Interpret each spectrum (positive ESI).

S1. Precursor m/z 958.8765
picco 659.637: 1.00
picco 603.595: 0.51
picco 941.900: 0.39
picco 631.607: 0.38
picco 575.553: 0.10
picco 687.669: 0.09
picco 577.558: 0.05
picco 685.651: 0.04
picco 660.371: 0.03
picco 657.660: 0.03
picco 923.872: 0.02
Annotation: Best ion formula, uncertain: C61H116NO6+. Observed at 71.1 min.

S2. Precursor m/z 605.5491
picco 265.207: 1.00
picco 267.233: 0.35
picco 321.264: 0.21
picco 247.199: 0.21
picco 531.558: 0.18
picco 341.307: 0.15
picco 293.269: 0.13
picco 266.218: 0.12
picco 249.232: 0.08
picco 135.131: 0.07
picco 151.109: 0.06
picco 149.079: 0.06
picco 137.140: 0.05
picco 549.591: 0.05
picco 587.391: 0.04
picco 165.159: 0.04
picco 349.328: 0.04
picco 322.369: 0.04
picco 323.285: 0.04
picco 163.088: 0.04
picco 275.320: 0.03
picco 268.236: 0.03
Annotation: Composition C39H73O4+; not identified further. A better scan would help confirm this. Observed at 71.1 min.

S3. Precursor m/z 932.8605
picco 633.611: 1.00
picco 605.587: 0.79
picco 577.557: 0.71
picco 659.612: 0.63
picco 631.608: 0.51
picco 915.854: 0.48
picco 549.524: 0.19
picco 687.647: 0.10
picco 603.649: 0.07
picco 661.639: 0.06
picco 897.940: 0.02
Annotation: Best ion formula, uncertain: C59H114NO6+. Observed at 71.2 min.

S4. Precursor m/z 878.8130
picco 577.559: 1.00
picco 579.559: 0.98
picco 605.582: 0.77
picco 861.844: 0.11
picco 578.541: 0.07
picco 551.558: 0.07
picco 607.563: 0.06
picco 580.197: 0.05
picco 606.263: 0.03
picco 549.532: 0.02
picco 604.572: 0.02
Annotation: Best ion formula, uncertain: C55H108NO6+. A better scan would help confirm this. Observed at 71.2 min.
Fragment ions: 605.582 C40H77O3+ | 607.563 C39H75O4+

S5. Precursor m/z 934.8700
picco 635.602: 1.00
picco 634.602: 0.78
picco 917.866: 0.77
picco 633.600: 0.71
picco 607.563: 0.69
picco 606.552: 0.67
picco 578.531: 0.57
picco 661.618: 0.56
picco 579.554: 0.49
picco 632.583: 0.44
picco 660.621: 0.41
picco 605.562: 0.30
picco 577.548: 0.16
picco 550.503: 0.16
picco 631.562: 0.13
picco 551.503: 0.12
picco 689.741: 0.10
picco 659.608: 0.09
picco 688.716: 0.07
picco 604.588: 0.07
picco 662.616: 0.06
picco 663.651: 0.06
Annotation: Best ion formula, uncertain: C59H114NO6+. What was isolated is the M+2 isotope of that ion. Observed at 71.2 min.

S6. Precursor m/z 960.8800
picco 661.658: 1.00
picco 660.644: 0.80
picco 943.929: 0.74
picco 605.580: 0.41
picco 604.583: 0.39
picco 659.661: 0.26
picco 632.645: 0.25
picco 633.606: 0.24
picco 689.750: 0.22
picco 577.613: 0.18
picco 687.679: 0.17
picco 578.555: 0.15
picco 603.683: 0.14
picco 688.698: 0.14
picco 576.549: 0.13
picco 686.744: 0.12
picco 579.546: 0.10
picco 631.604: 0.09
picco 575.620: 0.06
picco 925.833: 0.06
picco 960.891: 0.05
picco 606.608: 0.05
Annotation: Best ion formula, uncertain: C61H116NO6+. What was isolated is the M+2 isotope of that ion. Observed at 71.2 min.

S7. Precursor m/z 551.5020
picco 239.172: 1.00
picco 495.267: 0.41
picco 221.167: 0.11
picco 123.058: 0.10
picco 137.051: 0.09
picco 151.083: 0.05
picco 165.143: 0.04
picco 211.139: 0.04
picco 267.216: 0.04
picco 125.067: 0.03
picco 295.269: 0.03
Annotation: Composition C35H67O4+; not identified further. A better scan would help confirm this. Observed at 71.3 min.

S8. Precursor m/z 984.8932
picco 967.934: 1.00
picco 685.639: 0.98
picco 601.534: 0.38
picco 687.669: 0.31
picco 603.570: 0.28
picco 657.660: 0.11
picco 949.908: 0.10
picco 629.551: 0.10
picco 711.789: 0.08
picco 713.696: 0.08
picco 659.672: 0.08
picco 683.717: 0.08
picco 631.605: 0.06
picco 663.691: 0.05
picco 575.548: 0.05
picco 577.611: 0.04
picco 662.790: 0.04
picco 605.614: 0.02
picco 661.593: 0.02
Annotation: Composition C63H118NO6+; not identified further. Observed at 71.3 min.

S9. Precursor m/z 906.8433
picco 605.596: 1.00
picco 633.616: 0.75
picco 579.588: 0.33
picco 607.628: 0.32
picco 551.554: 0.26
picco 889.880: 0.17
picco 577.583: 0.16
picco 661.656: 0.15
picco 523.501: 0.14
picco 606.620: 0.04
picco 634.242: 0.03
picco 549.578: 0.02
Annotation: Best ion formula, uncertain: C57H112NO6+. Observed at 71.5 min.

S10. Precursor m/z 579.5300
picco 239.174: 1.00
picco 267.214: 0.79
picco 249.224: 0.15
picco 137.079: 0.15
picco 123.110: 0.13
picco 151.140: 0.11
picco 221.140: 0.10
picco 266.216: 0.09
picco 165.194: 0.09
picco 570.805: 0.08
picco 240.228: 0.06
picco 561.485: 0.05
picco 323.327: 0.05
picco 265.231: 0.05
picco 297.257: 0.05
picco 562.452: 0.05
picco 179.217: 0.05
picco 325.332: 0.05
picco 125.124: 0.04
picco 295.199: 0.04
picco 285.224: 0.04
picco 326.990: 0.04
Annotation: Best ion formula, uncertain: C37H71O4+. A better scan would help confirm this. Observed at 71.5 min.

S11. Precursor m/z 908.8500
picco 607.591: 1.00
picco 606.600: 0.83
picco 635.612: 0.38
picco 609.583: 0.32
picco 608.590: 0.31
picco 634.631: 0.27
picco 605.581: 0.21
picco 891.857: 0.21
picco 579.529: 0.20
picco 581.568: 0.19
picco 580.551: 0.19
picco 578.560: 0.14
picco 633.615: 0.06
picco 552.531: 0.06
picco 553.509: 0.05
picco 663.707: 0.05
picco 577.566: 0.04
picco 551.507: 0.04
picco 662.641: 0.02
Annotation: Best ion formula, uncertain: C57H112NO6+. What was isolated is the M+2 isotope of that ion. Observed at 71.6 min.

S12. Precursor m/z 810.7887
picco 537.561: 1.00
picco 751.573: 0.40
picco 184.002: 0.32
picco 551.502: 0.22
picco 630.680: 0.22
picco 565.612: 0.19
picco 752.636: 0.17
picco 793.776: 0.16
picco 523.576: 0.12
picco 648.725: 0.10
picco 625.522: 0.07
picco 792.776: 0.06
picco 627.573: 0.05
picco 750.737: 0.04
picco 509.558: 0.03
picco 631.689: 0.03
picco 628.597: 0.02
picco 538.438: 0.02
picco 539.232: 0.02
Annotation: Best ion formula, uncertain: C51H104NO5+. Observed at 71.6 min.

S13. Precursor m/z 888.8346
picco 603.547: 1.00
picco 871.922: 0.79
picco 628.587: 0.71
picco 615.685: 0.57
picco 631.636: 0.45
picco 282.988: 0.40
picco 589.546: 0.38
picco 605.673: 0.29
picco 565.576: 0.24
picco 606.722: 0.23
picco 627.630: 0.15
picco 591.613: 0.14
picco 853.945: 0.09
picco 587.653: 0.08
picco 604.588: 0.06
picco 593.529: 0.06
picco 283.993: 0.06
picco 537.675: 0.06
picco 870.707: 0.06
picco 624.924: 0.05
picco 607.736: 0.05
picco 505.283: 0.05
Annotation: Best ion formula, uncertain: C57H110NO5+. Observed at 71.7 min.

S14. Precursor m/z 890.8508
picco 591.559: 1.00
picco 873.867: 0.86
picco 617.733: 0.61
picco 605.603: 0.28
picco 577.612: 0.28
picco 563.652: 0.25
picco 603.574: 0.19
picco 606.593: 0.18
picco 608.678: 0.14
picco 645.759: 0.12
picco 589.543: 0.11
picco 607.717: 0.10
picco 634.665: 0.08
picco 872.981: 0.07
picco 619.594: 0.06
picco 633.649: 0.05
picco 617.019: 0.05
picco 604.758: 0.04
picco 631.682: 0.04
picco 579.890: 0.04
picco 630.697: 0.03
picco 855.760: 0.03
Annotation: Composition C57H112NO5+; not identified further. A better scan would help confirm this. Observed at 71.9 min.

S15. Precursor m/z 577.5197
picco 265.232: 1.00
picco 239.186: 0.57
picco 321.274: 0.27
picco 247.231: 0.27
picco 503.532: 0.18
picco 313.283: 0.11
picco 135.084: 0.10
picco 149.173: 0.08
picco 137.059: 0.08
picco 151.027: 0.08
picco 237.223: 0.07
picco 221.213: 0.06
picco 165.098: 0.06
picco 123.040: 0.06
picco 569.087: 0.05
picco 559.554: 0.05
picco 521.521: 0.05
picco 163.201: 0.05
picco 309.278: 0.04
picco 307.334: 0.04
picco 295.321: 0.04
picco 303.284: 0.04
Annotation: Best ion formula, uncertain: C37H69O4+. A better scan would help confirm this. Much of the strong signal is not assigned to this ion. Observed at 72.0 min.

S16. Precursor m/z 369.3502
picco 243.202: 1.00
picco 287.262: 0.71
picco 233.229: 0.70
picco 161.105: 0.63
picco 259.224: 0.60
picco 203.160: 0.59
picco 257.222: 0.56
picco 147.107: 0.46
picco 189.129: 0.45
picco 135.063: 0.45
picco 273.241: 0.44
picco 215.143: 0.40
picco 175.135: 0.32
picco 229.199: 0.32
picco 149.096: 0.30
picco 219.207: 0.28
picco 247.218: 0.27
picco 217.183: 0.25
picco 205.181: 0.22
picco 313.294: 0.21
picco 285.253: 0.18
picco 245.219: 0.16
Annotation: Composition C27H45+; not identified further. A better scan would help confirm this. Much of the strong signal is not assigned to this ion. Observed at 72.0 min.

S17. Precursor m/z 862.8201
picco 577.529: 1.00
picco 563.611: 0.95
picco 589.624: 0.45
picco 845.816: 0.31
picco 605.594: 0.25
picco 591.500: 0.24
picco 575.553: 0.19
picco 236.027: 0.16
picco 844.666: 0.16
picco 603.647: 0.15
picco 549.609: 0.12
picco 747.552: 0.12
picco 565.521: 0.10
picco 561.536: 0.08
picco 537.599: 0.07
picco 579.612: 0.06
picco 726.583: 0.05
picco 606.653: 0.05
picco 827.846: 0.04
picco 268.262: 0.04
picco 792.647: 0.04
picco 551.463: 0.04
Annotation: Best ion formula, uncertain: C55H108NO5+. Observed at 72.1 min.

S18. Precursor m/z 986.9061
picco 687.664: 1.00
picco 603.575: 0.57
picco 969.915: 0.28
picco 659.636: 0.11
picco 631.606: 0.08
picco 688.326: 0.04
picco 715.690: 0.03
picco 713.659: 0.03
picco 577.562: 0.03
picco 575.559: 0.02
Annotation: Best ion formula, uncertain: C63H120NO6+. Observed at 72.1 min.
Fragment ions: 687.664 C46H87O3+

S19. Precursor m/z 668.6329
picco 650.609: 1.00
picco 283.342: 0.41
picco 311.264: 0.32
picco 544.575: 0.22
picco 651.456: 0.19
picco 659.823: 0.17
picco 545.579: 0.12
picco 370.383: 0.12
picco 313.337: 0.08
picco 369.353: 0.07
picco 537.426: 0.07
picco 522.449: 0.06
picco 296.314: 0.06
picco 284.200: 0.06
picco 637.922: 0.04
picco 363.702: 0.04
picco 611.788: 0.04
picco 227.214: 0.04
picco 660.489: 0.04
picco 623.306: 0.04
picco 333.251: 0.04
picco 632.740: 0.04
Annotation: Best ion formula, uncertain: C45H82NO2+. Much of the strong signal is not assigned to this ion. Observed at 72.2 min.

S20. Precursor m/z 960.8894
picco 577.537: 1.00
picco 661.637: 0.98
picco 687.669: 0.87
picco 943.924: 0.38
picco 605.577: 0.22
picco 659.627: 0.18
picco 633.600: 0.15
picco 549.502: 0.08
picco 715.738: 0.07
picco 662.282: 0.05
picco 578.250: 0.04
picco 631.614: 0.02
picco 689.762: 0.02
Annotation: Composition C61H118NO6+; not identified further. A better scan would help confirm this. Observed at 72.2 min.

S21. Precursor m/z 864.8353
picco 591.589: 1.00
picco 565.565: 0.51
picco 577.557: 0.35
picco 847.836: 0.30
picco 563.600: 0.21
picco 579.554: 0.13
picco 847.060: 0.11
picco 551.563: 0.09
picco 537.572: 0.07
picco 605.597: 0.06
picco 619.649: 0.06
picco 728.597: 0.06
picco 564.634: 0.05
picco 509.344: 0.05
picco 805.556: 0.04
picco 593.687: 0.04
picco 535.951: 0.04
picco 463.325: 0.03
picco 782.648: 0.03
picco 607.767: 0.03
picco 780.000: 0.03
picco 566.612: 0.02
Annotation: Best ion formula, uncertain: C55H110NO5+. Observed at 72.2 min.

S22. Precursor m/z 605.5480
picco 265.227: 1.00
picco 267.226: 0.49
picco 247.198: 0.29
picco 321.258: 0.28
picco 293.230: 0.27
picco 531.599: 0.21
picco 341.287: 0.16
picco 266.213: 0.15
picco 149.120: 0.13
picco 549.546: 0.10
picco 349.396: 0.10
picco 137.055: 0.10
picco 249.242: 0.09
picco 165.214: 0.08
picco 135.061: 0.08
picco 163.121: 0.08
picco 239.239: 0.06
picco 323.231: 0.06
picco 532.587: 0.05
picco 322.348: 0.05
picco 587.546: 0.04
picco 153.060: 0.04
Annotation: Composition C39H73O4+; not identified further. A better scan would help confirm this. Observed at 72.3 min.

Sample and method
Organism: Homo sapiens
Mass spectrometer: LTQ Orbitrap Velos
Preparation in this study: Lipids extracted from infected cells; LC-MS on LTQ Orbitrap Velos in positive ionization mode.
Treatment: icSARS-CoV infection
Dose: MOI 5
Method: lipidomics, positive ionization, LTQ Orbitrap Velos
Material: cells
Strain: 2B4
Time: 36 h post-infection
Study: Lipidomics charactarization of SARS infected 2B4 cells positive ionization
Tags: proteomics
